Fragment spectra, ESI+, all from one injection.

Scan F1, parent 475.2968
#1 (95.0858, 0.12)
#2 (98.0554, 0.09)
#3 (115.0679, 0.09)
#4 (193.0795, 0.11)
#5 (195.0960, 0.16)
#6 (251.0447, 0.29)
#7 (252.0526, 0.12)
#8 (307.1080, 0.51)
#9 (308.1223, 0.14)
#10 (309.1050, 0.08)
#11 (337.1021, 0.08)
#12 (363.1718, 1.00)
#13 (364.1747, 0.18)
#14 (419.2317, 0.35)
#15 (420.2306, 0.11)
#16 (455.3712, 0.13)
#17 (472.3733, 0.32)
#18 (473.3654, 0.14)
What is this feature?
Ion formula probably C28H44O4P+. Elutes at 5.5 min.
Ranked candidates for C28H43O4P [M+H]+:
  CC(C)(C)CC(C)(C)c1ccc(OP(=O)(O)Oc2ccc(C(C)(C)CC(C)(C)C)cc2)cc1, p=0.32
  bis(2,4-ditert-butylphenyl) hydrogen phosphate, CC(C)(C)c1ccc(OP(=O)(O)Oc2ccc(C(C)(C)C)cc2C(C)(C)C)c(C(C)(C)C)c1, p=0.04
  something else, p=0.64
Peak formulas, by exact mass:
  95.0858 C7H11+
  251.0447 C12H12O4P+
  307.1080 C16H20O4P+
  363.1718 C20H28O4P+
  419.2317 C24H36O4P+

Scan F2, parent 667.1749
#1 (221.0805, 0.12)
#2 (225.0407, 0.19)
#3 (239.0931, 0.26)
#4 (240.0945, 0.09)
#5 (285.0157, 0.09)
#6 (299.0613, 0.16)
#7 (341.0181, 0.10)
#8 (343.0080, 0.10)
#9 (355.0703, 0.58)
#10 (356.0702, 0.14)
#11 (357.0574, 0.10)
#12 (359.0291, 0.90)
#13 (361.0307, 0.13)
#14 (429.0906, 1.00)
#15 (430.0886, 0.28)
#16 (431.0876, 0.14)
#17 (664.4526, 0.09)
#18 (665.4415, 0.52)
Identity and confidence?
Reads as siloxane background ion. This scan alone may not settle the call. Elutes at 6.1 min.

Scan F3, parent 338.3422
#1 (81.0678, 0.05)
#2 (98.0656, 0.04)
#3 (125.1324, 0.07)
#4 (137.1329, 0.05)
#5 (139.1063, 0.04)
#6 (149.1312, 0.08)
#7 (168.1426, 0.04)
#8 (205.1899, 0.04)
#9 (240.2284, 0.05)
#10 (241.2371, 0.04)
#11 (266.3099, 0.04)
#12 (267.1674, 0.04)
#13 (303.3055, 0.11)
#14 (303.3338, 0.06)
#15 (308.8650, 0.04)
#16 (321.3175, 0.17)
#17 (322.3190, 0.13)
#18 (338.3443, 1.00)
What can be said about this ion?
Ion formula probably C22H44NO+. Elutes at 5.9 min.

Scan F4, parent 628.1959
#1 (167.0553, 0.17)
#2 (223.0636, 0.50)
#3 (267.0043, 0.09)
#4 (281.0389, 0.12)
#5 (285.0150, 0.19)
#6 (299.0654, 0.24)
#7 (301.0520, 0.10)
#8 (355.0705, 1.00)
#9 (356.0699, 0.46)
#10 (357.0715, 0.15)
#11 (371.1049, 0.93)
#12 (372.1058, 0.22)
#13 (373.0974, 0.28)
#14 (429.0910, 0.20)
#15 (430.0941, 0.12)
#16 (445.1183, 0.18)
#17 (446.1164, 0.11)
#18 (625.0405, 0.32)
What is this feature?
Reads as siloxane background ion. Elutes at 5.7 min.

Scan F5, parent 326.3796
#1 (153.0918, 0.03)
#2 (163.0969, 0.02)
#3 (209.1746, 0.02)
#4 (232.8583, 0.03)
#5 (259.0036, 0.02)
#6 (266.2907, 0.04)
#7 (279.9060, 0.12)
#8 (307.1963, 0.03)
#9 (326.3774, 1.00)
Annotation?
Ion formula probably C22H48N+. This scan alone may not settle the call. Elutes at 5.5 min.

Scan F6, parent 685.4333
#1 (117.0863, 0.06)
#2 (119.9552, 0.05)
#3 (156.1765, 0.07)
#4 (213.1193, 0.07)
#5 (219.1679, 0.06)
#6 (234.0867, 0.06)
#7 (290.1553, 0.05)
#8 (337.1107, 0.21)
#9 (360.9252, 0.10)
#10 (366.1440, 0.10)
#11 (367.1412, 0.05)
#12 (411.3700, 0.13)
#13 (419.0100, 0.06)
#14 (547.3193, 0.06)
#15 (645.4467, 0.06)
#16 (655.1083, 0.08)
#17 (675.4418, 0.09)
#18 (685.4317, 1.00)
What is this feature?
Composition C42H63NaO4P+; not identified further. Another ion of the same compound would help confirm this. Elutes at 6.3 min.

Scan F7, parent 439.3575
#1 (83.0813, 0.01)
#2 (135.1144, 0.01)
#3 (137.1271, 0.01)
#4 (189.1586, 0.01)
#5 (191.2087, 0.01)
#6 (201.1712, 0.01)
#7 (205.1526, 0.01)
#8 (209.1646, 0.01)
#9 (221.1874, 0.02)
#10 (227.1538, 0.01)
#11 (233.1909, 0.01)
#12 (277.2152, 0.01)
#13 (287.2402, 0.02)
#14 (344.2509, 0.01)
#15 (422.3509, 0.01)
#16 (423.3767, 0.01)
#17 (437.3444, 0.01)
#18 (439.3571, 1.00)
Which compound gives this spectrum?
Ion formula probably C30H47O2+. Elutes at 5.9 min.

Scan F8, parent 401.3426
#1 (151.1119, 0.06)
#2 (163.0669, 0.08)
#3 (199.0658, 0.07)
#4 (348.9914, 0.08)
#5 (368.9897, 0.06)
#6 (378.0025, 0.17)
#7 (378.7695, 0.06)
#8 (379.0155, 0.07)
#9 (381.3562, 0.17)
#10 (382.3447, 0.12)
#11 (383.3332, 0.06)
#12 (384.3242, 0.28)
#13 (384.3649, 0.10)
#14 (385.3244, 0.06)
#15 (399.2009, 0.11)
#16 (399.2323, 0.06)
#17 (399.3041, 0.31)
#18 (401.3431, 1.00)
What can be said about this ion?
Ion formula probably C27H45O2+. This scan alone may not settle the call. Some main peaks are unassigned, so the spectrum may be mixed. Elutes at 5.8 min.

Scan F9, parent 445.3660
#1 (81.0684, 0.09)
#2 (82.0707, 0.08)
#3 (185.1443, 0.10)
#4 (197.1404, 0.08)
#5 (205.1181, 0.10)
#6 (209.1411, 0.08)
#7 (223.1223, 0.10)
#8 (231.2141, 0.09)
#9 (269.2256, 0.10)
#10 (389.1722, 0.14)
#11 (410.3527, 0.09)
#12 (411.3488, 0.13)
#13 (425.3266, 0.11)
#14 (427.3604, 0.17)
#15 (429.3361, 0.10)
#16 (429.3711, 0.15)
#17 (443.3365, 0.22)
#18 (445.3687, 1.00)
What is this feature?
Composition C29H49O3+; not identified further. This scan alone may not settle the call. Elutes at 5.7 min.

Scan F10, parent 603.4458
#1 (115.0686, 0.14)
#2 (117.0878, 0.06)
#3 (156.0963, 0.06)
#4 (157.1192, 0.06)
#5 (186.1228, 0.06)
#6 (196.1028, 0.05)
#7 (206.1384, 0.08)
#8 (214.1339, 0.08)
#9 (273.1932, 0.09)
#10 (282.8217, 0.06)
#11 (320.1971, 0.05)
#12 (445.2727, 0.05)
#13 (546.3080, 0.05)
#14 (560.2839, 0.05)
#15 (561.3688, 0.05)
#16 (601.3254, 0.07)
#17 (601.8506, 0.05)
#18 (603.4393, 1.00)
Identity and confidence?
Composition C31H64NaO9+; not identified further. Another ion of the same compound would help confirm this. Elutes at 5.5 min.

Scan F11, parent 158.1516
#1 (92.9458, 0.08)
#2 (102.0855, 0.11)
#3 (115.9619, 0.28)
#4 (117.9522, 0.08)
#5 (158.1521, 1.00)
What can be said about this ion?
Reads as inorganic or metal-containing ion. This scan alone may not settle the call. Elutes at 6.2 min.

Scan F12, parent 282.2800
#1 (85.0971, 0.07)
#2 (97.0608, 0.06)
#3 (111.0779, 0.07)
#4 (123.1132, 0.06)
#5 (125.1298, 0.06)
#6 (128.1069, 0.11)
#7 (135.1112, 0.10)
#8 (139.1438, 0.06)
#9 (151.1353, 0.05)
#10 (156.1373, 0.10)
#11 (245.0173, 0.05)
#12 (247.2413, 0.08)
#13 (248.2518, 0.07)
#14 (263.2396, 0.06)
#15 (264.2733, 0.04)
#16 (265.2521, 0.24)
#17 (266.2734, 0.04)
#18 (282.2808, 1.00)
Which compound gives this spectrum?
Ion C18H36NO+, likely [M+H]+ of C18H35NO; structure open. Elutes at 5.2 min.

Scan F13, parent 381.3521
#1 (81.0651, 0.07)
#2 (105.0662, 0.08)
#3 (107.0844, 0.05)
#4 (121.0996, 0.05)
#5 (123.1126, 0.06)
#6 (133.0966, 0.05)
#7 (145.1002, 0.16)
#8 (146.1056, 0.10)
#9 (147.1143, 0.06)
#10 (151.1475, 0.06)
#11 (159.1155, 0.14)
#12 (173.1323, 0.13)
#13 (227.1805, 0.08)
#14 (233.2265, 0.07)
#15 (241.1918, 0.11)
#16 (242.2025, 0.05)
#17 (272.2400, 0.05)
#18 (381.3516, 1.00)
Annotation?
Ion formula probably C28H45+. Elutes at 5.8 min.
Ranked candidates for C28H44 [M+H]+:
  CC(C)C(C)C=CC(C)C1CCC2C3=CCC4CC=CCC4(C)C3CCC21C, p=0.14
  C=C(CCC(C)C1CCC2C3CC=C4C=CCCC4(C)C3CCC12C)C(C)C, p=0.09
  CC(C)CC=CC(C)C1CCC2C3=CC=C4CC(C)CCC4(C)C3CCC21C, p=0.08
  something else, p=0.69
Peak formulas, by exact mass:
  107.0844 C8H11+
  121.0996 C9H13+
  145.1002 C11H13+
  151.1475 C11H19+
  159.1155 C12H15+
  173.1323 C13H17+
  227.1805 C17H23+
  233.2265 C17H29+
  241.1918 C18H25+
  381.3516 C28H45+ (precursor)

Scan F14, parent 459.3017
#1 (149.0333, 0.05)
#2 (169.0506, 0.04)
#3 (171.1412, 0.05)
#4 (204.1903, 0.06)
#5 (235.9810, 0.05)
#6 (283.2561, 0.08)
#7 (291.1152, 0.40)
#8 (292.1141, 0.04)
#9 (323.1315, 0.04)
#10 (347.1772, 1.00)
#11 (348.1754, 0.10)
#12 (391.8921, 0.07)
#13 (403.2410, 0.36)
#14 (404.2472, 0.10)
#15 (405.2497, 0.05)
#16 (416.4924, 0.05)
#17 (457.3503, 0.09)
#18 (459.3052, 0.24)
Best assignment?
Ion C28H44O3P+, likely [M+H]+ of C28H43O3P; structure open. Likely class: Benzene and substituted derivatives. This scan alone may not settle the call. Elutes at 6.0 min.
Ranked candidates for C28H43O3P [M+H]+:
  bis(2,4-ditert-butylphenyl) hydrogen phosphite, CC(C)(C)c1ccc(OP(O)Oc2ccc(C(C)(C)C)cc2C(C)(C)C)c(C(C)(C)C)c1, p=0.48
  bis(2,6-ditert-butylphenyl) hydrogen phosphite, CC(C)(C)c1cccc(C(C)(C)C)c1OP(O)Oc1c(C(C)(C)C)cccc1C(C)(C)C, p=0.03
  something else, p=0.49
Peak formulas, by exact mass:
  291.1152 C16H20O3P+
  347.1772 C20H28O3P+
  403.2410 C24H36O3P+
  459.3052 C28H44O3P+ (precursor)

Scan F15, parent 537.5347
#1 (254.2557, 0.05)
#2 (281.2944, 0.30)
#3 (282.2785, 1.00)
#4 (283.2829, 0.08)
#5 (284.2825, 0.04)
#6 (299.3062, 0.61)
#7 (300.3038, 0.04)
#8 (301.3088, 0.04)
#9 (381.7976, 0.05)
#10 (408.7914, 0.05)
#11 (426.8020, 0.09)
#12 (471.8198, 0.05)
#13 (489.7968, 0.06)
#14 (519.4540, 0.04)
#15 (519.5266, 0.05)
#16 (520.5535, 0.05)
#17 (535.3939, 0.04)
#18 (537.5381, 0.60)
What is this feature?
[M+H]+ of C34H68N2O2; a weak lead is N-[2-(hexadecanoylamino)ethyl]hexadecanamide, CCCCCCCCCCCCCCCC(=O)NCCNC(=O)CCCCCCCCCCCCCCC or something close to it. Likely class: Fatty Acyls. Elutes at 5.9 min.
Ranked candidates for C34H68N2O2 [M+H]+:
  N-[2-(hexadecanoylamino)ethyl]hexadecanamide, CCCCCCCCCCCCCCCC(=O)NCCNC(=O)CCCCCCCCCCCCCCC, p=0.63
  something else, p=0.37
Peak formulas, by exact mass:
  281.2944 C18H37N2+
  282.2785 C18H36NO+
  299.3062 C18H39N2O+
  519.5266 C34H67N2O+
  537.5381 C34H69N2O2+ (precursor)

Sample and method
Sample origin: Homo sapiens
Instrument: maXis
Material: feces
Clinical group: healthy
Data set: DrugMetabolism
